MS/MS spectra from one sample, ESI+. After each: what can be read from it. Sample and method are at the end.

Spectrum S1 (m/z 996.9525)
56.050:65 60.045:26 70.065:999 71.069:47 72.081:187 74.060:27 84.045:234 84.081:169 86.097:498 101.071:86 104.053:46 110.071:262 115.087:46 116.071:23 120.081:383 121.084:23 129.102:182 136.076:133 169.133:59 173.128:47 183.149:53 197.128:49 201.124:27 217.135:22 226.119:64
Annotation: Fragments with one fitting formula: 169.133 C9H17N2O+, 136.076 C8H10NO+, 129.102 C6H13N2O+, 120.081 C8H10N+, 110.071 C5H8N3+, 101.071 C4H9N2O+, 86.097 C5H12N+, 84.081 C5H10N+, 84.045 C4H6NO+, 72.081 C4H10N+, 70.065 C4H8N+, 56.050 C3H6N+. RT = 12.1 min

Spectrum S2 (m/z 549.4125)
56.060:58 57.070:130[C4H9+] 64.978:63 69.070:61[C5H9+] 71.050:60[C4H7O+] 71.086:276[C5H11+] 81.070:85[C6H9+] 85.101:111[C6H13+] 95.086:220[C7H11+] 99.080:74[C6H11O+] 109.101:82[C8H13+] 111.079:55 129.073:51 131.010:55 161.024:61 321.204:74[C17H30NaO4+] 327.251:81[C17H36NaO4+] 439.380:128[C27H51O4+] 456.254:56 461.365:60 549.412:999[C31H58NaO6+ (precursor)]
Annotation: Ion formula probably C31H58NaO6+. RT = 10.2 min

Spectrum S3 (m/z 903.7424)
55.055:136[C4H7+] 57.070:331[C4H9+] 67.055:548[C5H7+] 69.070:695[C5H9+] 71.086:183[C5H11+] 79.054:163[C6H7+] 81.070:852[C6H9+] 83.086:556[C6H11+] 85.101:286[C6H13+] 93.070:400[C7H9+] 95.086:999[C7H11+] 97.101:451[C7H13+] 104.903:73 107.086:112[C8H11+] 107.147:77 109.101:573[C8H13+] 121.101:296[C9H13+] 123.117:104[C9H15+] 135.117:175[C10H15+] 603.540:137 605.549:288
Annotation: C57H100NaO6+; most likely C57H100O6 as [M+Na]+. No structure assigned. Class: Glycerolipids. Confidence 0.87. RT = 10.7 min

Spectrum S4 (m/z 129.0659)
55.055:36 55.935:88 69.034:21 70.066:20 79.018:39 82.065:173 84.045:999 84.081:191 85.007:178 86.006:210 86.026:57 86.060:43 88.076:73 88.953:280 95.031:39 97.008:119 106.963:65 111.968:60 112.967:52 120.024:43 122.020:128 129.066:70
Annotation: The ion is C5H9N2O2+. RT = 12.1 min

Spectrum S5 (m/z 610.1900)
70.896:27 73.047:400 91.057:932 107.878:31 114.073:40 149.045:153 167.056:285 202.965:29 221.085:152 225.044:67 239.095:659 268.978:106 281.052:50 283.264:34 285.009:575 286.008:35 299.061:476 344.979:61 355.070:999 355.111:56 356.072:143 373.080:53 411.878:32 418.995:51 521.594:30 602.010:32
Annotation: Likely siloxane background ion. Confidence 0.95. RT = 10.7 min

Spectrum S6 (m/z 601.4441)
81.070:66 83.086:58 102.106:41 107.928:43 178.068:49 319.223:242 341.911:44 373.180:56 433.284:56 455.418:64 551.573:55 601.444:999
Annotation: Fragments with one fitting formula: 83.086 C6H11+, 81.070 C6H9+. RT = 9.6 min

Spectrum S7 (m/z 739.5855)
57.034:252[C3H5O+] 57.070:490[C4H9+] 59.050:999[C3H7O+] 67.055:140[C5H7+] 69.070:124[C5H9+] 71.086:587[C5H11+] 81.070:521[C6H9+] 83.086:191[C6H11+] 85.101:304[C6H13+] 87.044:250[C4H7O2+] 95.086:551[C7H11+] 97.101:83[C7H13+] 99.080:97[C6H11O+] 109.101:241[C8H13+] 115.075:85[C6H11O2+] 117.091:325[C6H13O2+] 123.117:74[C9H15+] 135.116:75[C10H15+] 137.132:79[C10H17+] 175.133:81[C9H19O3+] 239.236:71[C16H31O+] 266.741:67 439.379:134[C27H51O4+] 467.410:657[C29H55O4+] 495.446:75 523.475:105 551.507:94 739.587:136[C45H80NaO6+ (precursor)]
Annotation: C45H80NaO6+; most likely C45H80O6 as [M+Na]+. No structure assigned. Class: Glycerolipids. Confidence 0.77. RT = 10.8 min

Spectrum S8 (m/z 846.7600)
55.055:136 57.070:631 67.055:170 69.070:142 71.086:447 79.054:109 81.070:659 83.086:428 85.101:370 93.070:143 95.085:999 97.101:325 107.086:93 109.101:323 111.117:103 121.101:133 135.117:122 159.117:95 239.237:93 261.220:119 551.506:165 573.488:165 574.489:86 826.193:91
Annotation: Fragments with one fitting formula: 159.117 C12H15+, 135.117 C10H15+, 121.101 C9H13+, 111.117 C8H15+, 109.101 C8H13+, 107.086 C8H11+, 97.101 C7H13+, 95.085 C7H11+, 93.070 C7H9+, 85.101 C6H13+, 83.086 C6H11+, 81.070 C6H9+, 79.054 C6H7+, 71.086 C5H11+, 69.070 C5H9+, 67.055 C5H7+, 57.070 C4H9+, 55.055 C4H7+. RT = 10.9 min

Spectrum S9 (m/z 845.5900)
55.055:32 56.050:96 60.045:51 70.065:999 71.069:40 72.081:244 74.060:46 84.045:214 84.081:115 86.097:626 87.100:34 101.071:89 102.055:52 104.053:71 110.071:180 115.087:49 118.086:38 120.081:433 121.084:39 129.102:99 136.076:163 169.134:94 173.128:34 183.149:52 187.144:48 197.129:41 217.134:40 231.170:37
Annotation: Fragments with one fitting formula: 169.134 C9H17N2O+, 136.076 C8H10NO+, 129.102 C6H13N2O+, 120.081 C8H10N+, 110.071 C5H8N3+, 102.055 C4H8NO2+, 101.071 C4H9N2O+, 86.097 C5H12N+, 84.081 C5H10N+, 84.045 C4H6NO+, 72.081 C4H10N+, 70.065 C4H8N+, 60.045 C2H6NO+, 56.050 C3H6N+. RT = 12.1 min

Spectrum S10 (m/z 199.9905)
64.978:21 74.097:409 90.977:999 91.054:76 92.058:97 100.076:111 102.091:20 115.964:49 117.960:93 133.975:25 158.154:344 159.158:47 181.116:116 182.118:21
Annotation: Likely inorganic or metal-containing ion. Confidence 0.80. RT = 11.1 min

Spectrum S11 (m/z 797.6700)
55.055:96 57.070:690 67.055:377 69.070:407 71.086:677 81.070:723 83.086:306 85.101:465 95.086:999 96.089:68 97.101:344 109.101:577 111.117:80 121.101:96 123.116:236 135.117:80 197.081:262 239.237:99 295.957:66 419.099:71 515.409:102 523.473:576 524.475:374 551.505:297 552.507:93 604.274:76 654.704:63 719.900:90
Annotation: Fragments with one fitting formula: 135.117 C10H15+, 123.116 C9H15+, 121.101 C9H13+, 111.117 C8H15+, 109.101 C8H13+, 97.101 C7H13+, 95.086 C7H11+, 85.101 C6H13+, 83.086 C6H11+, 81.070 C6H9+, 71.086 C5H11+, 69.070 C5H9+, 67.055 C5H7+, 57.070 C4H9+, 55.055 C4H7+. RT = 11.1 min

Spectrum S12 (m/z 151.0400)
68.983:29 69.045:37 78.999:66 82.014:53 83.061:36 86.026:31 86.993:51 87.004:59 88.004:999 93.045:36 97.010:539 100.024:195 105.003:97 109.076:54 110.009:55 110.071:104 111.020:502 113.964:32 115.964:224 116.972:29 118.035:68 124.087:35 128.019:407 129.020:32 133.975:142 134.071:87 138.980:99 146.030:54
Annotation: No annotation. RT = 11.9 min

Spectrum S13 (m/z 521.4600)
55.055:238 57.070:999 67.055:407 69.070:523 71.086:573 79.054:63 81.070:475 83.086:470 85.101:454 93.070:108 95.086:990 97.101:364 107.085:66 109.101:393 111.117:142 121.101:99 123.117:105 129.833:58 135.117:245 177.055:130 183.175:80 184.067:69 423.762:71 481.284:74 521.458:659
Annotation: Fragments with one fitting formula: 135.117 C10H15+, 123.117 C9H15+, 121.101 C9H13+, 111.117 C8H15+, 109.101 C8H13+, 107.085 C8H11+, 97.101 C7H13+, 95.086 C7H11+, 93.070 C7H9+, 85.101 C6H13+, 83.086 C6H11+, 81.070 C6H9+, 79.054 C6H7+, 71.086 C5H11+, 69.070 C5H9+, 67.055 C5H7+, 57.070 C4H9+, 55.055 C4H7+. RT = 9.7 min

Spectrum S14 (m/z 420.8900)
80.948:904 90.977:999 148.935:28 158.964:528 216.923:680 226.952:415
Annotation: Likely inorganic or metal-containing ion. Confidence 0.80. RT = 11.8 min

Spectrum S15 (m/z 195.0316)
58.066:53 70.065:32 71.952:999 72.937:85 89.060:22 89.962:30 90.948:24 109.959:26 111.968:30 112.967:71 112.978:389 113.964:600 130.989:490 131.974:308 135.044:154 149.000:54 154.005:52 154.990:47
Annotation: Likely inorganic or metal-containing ion. Confidence 0.80. RT = 12.0 min

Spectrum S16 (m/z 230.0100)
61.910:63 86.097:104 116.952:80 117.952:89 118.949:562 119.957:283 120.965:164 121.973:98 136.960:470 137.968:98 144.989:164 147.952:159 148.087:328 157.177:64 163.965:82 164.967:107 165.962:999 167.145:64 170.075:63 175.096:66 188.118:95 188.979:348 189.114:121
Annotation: Likely inorganic or metal-containing ion. Confidence 0.80. RT = 9.8 min

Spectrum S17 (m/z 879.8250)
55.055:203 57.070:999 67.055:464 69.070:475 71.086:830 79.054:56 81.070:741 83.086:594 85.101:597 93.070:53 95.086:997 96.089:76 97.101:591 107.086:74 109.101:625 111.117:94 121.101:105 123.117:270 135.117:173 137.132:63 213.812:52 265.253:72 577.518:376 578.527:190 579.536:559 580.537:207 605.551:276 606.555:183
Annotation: Fragments with one fitting formula: 135.117 C10H15+, 123.117 C9H15+, 121.101 C9H13+, 111.117 C8H15+, 109.101 C8H13+, 107.086 C8H11+, 97.101 C7H13+, 95.086 C7H11+, 93.070 C7H9+, 85.101 C6H13+, 83.086 C6H11+, 81.070 C6H9+, 79.054 C6H7+, 71.086 C5H11+, 69.070 C5H9+, 67.055 C5H7+, 57.070 C4H9+, 55.055 C4H7+. RT = 10.1 min

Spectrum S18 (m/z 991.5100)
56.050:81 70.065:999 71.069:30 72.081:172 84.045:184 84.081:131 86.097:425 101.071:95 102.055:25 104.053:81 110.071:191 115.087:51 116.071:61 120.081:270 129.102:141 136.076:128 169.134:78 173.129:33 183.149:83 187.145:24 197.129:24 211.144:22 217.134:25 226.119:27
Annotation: Fragments with one fitting formula: 169.134 C9H17N2O+, 136.076 C8H10NO+, 129.102 C6H13N2O+, 120.081 C8H10N+, 116.071 C5H10NO2+, 115.087 C5H11N2O+, 110.071 C5H8N3+, 101.071 C4H9N2O+, 86.097 C5H12N+, 84.081 C5H10N+, 84.045 C4H6NO+, 72.081 C4H10N+, 70.065 C4H8N+, 56.050 C3H6N+. RT = 12.2 min

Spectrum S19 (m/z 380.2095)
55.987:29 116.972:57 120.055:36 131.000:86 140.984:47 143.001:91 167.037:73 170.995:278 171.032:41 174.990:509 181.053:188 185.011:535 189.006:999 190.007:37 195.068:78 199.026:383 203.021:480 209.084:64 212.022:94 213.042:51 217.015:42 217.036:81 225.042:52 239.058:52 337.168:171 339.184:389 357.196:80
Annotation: Likely metal adduct ion. Confidence 0.87. RT = 9.8 min

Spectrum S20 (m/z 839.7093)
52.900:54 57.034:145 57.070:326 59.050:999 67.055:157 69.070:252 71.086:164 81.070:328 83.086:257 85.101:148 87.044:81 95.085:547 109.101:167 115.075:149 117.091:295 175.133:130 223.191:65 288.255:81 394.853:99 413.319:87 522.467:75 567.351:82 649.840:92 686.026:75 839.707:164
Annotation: Fragments with one fitting formula: 117.091 C6H13O2+, 115.075 C6H11O2+, 109.101 C8H13+, 95.085 C7H11+, 87.044 C4H7O2+, 85.101 C6H13+, 83.086 C6H11+, 81.070 C6H9+, 71.086 C5H11+, 69.070 C5H9+, 67.055 C5H7+, 59.050 C3H7O+, 57.070 C4H9+, 57.034 C3H5O+. RT = 10.3 min

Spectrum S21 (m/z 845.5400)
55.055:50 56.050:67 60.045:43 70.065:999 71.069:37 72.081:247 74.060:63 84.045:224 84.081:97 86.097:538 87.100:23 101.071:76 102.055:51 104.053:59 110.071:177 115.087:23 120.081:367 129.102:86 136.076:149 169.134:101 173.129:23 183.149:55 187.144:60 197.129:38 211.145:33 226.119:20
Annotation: Fragments with one fitting formula: 169.134 C9H17N2O+, 136.076 C8H10NO+, 129.102 C6H13N2O+, 120.081 C8H10N+, 110.071 C5H8N3+, 102.055 C4H8NO2+, 101.071 C4H9N2O+, 86.097 C5H12N+, 84.081 C5H10N+, 84.045 C4H6NO+, 74.060 C3H8NO+, 72.081 C4H10N+, 70.065 C4H8N+, 56.050 C3H6N+, 55.055 C4H7+. RT = 12.0 min

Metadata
Source given for the study: food fermentation metagenome
Acquired on: Q Exactive
Preparation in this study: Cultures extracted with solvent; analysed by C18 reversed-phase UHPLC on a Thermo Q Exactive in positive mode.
This injection: method: C18 RP-UHPLC positive, Q Exactive
Study: cheese cultures - Jan 2018
